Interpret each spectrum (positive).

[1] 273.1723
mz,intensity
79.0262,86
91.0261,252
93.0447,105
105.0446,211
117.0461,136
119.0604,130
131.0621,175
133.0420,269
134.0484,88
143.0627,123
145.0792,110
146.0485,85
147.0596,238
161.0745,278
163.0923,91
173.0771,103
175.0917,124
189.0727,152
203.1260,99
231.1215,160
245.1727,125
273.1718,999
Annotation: By mass alone: 119.0604 C7H7N2+, 105.0446 C6H5N2+, 93.0447 C5H5N2+. No confident formula. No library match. Eluted at 5.1 min.

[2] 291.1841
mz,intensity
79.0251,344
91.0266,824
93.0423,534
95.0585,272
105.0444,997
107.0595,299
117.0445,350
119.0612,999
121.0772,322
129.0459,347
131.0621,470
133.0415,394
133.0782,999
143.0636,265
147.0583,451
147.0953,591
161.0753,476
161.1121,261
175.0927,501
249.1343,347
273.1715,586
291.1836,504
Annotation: By mass alone: 117.0445 C7H5N2+, 107.0595 C6H7N2+, 105.0444 C6H5N2+. No confident formula. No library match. Eluted at 5.1 min.

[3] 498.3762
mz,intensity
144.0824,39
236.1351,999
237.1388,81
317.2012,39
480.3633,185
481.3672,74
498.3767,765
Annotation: Losses from the precursor: H2O to 480.3633. No confident formula. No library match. Eluted at 5.1 min.

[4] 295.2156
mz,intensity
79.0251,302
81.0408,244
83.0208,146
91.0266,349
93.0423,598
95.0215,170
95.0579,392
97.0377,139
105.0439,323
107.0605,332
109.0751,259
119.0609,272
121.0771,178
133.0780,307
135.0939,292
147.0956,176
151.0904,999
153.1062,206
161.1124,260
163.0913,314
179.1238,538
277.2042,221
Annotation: Losses from the precursor: H2O to 277.2042. By mass alone: 107.0605 C6H7N2+, 105.0439 C6H5N2+. No confident formula. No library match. Eluted at 5.2 min.

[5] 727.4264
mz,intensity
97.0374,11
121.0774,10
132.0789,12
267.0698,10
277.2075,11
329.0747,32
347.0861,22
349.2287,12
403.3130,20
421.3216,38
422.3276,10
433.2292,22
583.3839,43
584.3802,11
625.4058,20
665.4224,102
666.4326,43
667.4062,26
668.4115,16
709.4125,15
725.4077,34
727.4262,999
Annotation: Losses from the precursor: H2O to 709.4125, C2H4O2 to 667.4062. Assigned ions: 709.4125 C37H58N4NaO8+, 421.3216 C28H41N2O+, 403.3130 C28H39N2+, 349.2287 C23H29N2O+, 329.0747 C14H14N2NaO6+, 132.0789 C7H11NNa+. Ion formula probably C37H60N4NaO9+. Eluted at 5.2 min.

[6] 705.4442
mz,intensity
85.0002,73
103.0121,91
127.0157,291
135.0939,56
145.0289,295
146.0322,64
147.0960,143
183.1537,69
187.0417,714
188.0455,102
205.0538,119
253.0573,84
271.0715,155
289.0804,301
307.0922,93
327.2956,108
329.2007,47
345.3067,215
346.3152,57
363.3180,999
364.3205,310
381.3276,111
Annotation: Ion formula probably C37H61N4O9+. Another ion of the same compound would help confirm this. Eluted at 5.2 min.

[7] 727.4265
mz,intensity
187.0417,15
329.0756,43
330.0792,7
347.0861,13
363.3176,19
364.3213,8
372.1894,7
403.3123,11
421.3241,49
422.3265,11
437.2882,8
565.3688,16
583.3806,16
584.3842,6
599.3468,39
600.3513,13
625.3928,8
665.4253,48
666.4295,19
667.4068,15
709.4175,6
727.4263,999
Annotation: Ion formula probably C37H60N4NaO9+. A better scan would help confirm this. Eluted at 5.3 min.

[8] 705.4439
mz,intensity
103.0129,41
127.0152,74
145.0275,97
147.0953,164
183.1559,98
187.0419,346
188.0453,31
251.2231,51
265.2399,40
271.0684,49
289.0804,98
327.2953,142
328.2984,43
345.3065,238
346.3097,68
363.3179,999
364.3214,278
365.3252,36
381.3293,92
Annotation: Ion formula probably C37H61N4O9+. Another ion of the same compound would help confirm this. Some main peaks are unassigned, so the spectrum may be mixed. Eluted at 5.3 min.

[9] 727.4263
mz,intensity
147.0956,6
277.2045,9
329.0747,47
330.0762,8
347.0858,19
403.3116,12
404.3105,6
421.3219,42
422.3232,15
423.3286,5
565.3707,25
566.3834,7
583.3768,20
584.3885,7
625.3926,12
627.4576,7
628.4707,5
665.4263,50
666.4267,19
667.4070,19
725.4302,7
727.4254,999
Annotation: Losses from the precursor: C6H10O5 to 565.3707. Ion formula probably C37H60N4NaO9+. A better scan would help confirm this. Eluted at 5.3 min.

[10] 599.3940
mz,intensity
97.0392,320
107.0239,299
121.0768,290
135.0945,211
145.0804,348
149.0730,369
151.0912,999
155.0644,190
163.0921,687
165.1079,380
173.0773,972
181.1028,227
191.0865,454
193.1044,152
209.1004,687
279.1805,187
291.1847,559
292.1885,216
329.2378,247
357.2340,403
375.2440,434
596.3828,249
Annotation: By mass alone: 97.0392 C4H5N2O+. No confident formula. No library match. Eluted at 5.4 min.

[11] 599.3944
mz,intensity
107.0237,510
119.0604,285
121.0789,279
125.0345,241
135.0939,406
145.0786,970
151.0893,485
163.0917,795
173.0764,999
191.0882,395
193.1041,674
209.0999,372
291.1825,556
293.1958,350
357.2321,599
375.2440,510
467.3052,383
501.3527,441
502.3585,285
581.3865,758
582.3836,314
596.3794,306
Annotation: By mass alone: 125.0345 C5H5N2O2+, 119.0604 C7H7N2+. No confident formula. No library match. Eluted at 5.5 min.

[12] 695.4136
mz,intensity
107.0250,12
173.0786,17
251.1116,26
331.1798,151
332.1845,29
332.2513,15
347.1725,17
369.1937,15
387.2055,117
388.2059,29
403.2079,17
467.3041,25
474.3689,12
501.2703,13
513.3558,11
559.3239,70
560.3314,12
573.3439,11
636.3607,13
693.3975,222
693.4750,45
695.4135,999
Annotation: Ranked ion formulas (unconfirmed): C36H59N2O11+ (88% of fragment height). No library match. Eluted at 5.5 min.

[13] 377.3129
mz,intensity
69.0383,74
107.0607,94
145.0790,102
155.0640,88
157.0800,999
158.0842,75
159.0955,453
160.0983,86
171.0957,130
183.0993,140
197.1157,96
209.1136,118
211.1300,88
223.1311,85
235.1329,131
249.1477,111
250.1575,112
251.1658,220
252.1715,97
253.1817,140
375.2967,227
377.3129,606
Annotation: By mass alone: 107.0607 C6H7N2+. No confident formula. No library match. Eluted at 5.7 min.

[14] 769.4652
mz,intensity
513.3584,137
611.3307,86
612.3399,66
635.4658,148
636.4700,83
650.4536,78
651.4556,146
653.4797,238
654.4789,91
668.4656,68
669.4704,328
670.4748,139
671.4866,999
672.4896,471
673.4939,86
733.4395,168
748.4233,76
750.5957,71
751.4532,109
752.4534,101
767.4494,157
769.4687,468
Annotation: Losses from the precursor: H2O to 751.4532, 2 H2O to 733.4395, H3PO4 to 671.4866. No confident formula. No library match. Eluted at 5.8 min.

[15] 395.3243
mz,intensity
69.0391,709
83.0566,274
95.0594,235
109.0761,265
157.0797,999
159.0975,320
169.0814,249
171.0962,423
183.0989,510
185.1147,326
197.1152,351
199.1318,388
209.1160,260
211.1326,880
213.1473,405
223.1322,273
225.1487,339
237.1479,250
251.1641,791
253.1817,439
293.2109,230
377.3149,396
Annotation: By mass alone: 109.0761 C6H9N2+. No confident formula. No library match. Eluted at 5.9 min.

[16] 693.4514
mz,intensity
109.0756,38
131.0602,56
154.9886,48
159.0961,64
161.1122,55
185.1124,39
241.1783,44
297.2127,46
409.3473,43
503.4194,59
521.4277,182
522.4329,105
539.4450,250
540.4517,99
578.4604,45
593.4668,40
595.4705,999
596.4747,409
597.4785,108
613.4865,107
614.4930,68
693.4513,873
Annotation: Losses from the precursor: H3PO4 to 595.4705. Ion C39H66O8P+, likely [M+H]+ of C39H65O8P; structure open. A better scan would help confirm this. Eluted at 5.9 min.

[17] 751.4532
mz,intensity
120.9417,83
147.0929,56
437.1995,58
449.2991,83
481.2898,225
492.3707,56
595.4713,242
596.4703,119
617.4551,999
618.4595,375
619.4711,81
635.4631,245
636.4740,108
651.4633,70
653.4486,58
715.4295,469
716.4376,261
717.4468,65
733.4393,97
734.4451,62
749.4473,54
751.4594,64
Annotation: Losses from the precursor: 2 H2O to 715.4295. Ion formula probably C39H69NaO10P+. Another ion of the same compound would help confirm this. Eluted at 5.9 min.

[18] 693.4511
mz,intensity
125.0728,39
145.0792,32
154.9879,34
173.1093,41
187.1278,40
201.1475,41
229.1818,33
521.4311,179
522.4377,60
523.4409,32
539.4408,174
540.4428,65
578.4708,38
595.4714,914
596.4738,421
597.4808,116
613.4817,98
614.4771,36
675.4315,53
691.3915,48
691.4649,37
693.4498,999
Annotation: Losses from the precursor: HPO3 to 613.4817, H3PO4 to 595.4714. Ion C39H66O8P+, likely [M+H]+ of C39H65O8P; structure open. A better scan would help confirm this. Eluted at 5.9 min.

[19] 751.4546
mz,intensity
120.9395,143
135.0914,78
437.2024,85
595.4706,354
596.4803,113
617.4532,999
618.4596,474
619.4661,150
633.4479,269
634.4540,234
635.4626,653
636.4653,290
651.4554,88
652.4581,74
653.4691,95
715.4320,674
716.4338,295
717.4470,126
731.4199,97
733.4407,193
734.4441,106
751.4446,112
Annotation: Losses from the precursor: H2O to 733.4407, 2 H2O to 715.4320. Ion formula probably C39H69NaO10P+. Another ion of the same compound would help confirm this. Eluted at 6.0 min.

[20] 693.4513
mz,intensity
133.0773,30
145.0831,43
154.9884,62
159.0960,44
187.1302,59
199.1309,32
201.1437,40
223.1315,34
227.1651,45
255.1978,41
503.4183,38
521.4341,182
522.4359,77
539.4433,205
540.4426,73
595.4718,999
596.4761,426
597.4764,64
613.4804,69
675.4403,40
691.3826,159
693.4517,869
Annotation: Losses from the precursor: H3PO4 to 595.4718. Ion C39H66O8P+, likely [M+H]+ of C39H65O8P; structure open. A better scan would help confirm this. Eluted at 6.0 min.

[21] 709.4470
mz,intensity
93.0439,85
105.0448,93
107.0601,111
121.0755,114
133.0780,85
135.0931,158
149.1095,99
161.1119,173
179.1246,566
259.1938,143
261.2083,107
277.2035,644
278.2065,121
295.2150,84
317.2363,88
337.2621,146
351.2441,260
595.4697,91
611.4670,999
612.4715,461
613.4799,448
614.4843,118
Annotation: Losses from the precursor: H3PO4 to 611.4670. By mass alone: 121.0755 C7H9N2+, 107.0601 C6H7N2+, 105.0448 C6H5N2+, 93.0439 C5H5N2+. No confident formula. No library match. Eluted at 6.0 min.

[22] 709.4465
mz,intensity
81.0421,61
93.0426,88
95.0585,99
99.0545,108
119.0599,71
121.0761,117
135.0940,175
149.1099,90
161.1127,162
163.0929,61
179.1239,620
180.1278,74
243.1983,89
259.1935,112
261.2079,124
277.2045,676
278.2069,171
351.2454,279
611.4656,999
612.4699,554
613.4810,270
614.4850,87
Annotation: Losses from the precursor: H3PO4 to 611.4656. By mass alone: 121.0761 C7H9N2+, 119.0599 C7H7N2+, 99.0545 C4H7N2O+. No confident formula. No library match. Eluted at 6.0 min.

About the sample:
Organism: Clavulina cinerea
Acquired on: impact HD
Material: mushroom fruiting body tissue
Setting: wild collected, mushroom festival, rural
Extract: methanol
Data set: Mount Pisgah Mushrooms 2019 Samples
